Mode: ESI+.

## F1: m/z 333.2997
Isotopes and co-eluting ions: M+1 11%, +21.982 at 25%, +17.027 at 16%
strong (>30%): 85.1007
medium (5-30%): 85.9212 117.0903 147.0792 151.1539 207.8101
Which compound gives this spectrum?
Ion formula probably C19H41O4+. It comes off at 411 s. CE 27.
Peaks: 117.0903 C6H13O2+ | 85.1007 C6H13+
Candidates for C19H40O4 [M+H]+, with the chance of each: 0.09 2-[2-[2-(2-propylheptoxy)propoxy]propoxy]propan-1-ol, CCCCCC(CCC)COC(C)COC(C)COC(C)CO | 0.06 2-[2-(2-decoxypropoxy)propoxy]propan-1-ol, CCCCCCCCCCOC(C)COC(C)COC(C)CO | 0.03 2-[2-(2-tridecoxyethoxy)ethoxy]ethanol, CCCCCCCCCCCCCOCCOCCOCCO | 0.82 none of these

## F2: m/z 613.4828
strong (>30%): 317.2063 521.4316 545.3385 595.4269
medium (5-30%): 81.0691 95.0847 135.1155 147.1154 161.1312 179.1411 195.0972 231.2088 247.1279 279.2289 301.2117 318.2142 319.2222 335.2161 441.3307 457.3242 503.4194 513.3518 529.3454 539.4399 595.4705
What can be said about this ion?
Fragments with one fitting formula: 161.1312 C12H17+, 147.1154 C11H15+, 135.1155 C10H15+, 95.0847 C7H11+, 81.0691 C6H9+. The spectrum may be mixed. It comes off at 413 s. CE 27.

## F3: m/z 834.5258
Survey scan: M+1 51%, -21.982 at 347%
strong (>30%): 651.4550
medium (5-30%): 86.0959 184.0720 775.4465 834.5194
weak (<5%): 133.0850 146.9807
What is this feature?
Ion formula probably C44H78NNaO10P+. This ion alone may not settle the call. It comes off at 412 s. CE 27.
Peaks: 834.5194 precursor | 775.4465 C41H69NaO10P+ (C3H9N lost) | 86.0959 C5H12N+

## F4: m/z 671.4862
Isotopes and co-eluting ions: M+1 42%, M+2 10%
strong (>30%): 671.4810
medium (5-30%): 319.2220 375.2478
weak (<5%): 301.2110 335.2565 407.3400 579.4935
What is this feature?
Ion C39H68NaO7+, likely [M+Na]+ of C39H68O7; structure open. Likely class: Glycerolipids. It comes off at 409 s. CE 27.
Peaks: 671.4810 precursor | 375.2478 C21H36NaO4+ | 335.2565 C21H35O3+ | 319.2220 C18H32NaO3+ | 301.2110 C18H30NaO2+

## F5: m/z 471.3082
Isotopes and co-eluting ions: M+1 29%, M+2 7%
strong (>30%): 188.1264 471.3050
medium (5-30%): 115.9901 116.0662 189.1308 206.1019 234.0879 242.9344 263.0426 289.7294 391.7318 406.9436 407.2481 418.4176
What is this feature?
Ion formula C24H48KO6+; adduct and structure open. This ion alone may not settle the call. Some main peaks are unassigned, so the spectrum may be mixed. It comes off at 411 s. CE 27.

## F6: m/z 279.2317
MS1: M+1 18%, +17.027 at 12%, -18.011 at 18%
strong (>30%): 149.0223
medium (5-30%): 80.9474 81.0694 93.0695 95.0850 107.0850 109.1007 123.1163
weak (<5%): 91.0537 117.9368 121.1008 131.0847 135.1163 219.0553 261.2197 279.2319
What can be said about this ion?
Ion formula C18H31O2+; adduct and structure open. Some main peaks are unassigned, so the spectrum may be mixed. It comes off at 406 s. CE 27.

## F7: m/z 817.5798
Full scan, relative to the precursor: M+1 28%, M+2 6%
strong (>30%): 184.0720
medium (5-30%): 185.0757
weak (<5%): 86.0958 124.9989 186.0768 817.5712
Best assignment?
Probably PC 36:3;O2, C44H82NO10P, as [M+H]+. What was isolated is the M+1 isotope of that ion. It comes off at 403 s. CE 27.

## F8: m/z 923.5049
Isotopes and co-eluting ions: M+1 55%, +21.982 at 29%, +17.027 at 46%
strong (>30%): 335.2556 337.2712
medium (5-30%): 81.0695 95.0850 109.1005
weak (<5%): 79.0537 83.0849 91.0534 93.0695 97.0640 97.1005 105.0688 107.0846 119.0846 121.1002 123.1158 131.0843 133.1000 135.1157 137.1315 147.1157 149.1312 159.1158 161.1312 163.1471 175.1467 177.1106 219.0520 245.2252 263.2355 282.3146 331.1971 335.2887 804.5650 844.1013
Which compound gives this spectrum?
Ion C45H81O15P2+, likely [M+H]+ of C45H80O15P2; structure open. Likely class: Glycerophospholipids. It comes off at 410 s. CE 27.
Peaks: 337.2712 C21H37O3+ | 335.2556 C21H35O3+ | 109.1005 C8H13+ | 95.0850 C7H11+ | 93.0695 C7H9+ | 81.0695 C6H9+
Candidates for C45H80O15P2 [M+H]+, with the chance of each: 0.30 CCC=CC=CC=CCCCCCCCCCC(=O)OCC(O)COP(=O)(O)OCC(O)COP(=O)(O)OCC(O)COC(=O)CCCCCCCCC=CC=CCCCCC | 0.70 none of these

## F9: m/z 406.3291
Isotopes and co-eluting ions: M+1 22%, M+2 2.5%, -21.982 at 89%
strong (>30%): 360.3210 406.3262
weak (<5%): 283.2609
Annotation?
Ion formula probably C23H45NNaO3+. A better scan would help confirm this. It comes off at 412 s. CE 27.
Peaks: 406.3262 precursor | 360.3210 C22H43NNaO+ (CH2O2 lost)
Candidates for C23H45NO3 [M+Na]+, with the chance of each: 0.17 Serinolamide A, CCCCCCCCCCCCCC=CCCC(=O)N(C)C(CO)COC | 0.83 none of these

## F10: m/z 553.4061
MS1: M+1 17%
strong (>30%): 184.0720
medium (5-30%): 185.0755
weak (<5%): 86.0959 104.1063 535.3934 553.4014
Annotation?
Probably LPC 20:0 or its isomer PC O-20:0, C28H58NO7P, as [M+H]+. What was isolated is the M+1 isotope of that ion. It comes off at 402 s. CE 27.

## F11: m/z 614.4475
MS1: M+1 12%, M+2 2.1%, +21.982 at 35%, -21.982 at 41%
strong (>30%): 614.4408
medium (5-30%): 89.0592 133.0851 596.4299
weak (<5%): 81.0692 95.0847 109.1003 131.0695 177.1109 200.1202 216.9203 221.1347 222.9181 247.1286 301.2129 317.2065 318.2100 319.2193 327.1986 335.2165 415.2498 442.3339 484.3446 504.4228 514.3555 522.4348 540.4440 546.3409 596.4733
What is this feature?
Ion formula probably C36H62NaO6+. What was isolated is the M+1 isotope of that ion. It comes off at 413 s. CE 27.

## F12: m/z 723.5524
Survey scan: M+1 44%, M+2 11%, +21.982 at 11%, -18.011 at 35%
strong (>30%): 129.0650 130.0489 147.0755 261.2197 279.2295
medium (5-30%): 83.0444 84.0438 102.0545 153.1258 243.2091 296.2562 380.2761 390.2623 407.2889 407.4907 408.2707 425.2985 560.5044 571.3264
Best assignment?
Formula candidates: C41H75N2O8+, score 0.74. Assuming C41H75N2O8+: fragment formulas: 425.2985 C23H41N2O5+, 408.2707 C23H38NO5+, 407.2889 C23H39N2O4+, 390.2623 C23H36NO4+, 380.2761 C22H38NO4+, 296.2562 C18H34NO2+, 279.2295 C18H31O2+, 261.2197 C18H29O+, 243.2091 C18H27+, 153.1258 C10H17O+, 147.0755 C5H11N2O3+, 130.0489 C5H8NO3+, 129.0650 C5H9N2O2+, 102.0545 C4H8NO2+, 84.0438 C4H6NO+. It comes off at 404 s. CE 27.

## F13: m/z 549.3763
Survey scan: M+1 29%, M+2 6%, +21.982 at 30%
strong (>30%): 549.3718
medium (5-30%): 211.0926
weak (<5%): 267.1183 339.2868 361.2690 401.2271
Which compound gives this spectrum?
Ion formula probably C30H54NaO7+. It comes off at 413 s. CE 27.
Peaks: 549.3718 precursor | 361.2690 C21H38NaO3+ | 339.2868 C21H39O3+ | 267.1183 C12H20NaO5+ | 211.0926 C9H16NaO4+

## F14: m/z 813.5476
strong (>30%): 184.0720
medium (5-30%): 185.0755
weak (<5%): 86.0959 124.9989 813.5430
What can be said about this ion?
Ion formula C44H79NO10P+; adduct and structure open. Likely class: Glycerophospholipids. What was isolated is the M+1 isotope of that ion. It comes off at 409 s. CE 27.

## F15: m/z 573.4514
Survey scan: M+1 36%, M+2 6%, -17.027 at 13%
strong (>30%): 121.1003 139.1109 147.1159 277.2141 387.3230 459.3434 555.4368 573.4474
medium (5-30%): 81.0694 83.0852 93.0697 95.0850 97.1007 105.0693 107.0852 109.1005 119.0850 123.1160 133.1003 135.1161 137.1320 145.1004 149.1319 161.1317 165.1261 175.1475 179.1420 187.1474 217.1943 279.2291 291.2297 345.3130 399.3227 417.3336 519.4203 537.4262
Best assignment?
Ion formula probably C36H61O5+. A better scan would help confirm this. It comes off at 411 s. CE 27.
Peaks: 573.4474 precursor | 555.4368 C36H59O4+ (H2O lost) | 537.4262 C36H57O3+ (2 H2O lost) | 459.3434 C29H47O4+ | 417.3336 C27H45O3+ | 399.3227 C27H43O2+ | 387.3230 C26H43O2+ | 345.3130 C24H41O+ | 291.2297 C19H31O2+ | 277.2141 C18H29O2+ | 217.1943 C16H25+ | 187.1474 C14H19+ | 179.1420 C12H19O+ | 175.1475 C13H19+ | 165.1261 C11H17O+ | 161.1317 C12H17+ | 149.1319 C11H17+ | 147.1159 C11H15+ | 145.1004 C11H13+ | 139.1109 C9H15O+ | 137.1320 C10H17+ | 135.1161 C10H15+ | 133.1003 C10H13+ | 123.1160 C9H15+ | 121.1003 C9H13+ | 119.0850 C9H11+ | 109.1005 C8H13+ | 107.0852 C8H11+ | 105.0693 C8H9+ | 97.1007 C7H13+ | 95.0850 C7H11+ | 93.0697 C7H9+ | 83.0852 C6H11+ | 81.0694 C6H9+

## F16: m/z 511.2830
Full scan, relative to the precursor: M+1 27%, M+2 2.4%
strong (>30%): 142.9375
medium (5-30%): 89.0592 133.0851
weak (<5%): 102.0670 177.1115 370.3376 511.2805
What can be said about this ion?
Fragments with one fitting formula: 133.0851 C6H13O3+, 89.0592 C4H9O2+. It comes off at 407 s. CE 27.

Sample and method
Species: Helicoverpa armigera
Acquired on: Thermo Fusion Tribrid Orbitrap
Method: positive mode
Time: early response (0.5-6 h)
Treatment: artificial diet (control)
Medium: artificial diet
Material: whole larvae
Run details: sample source: Early
Project: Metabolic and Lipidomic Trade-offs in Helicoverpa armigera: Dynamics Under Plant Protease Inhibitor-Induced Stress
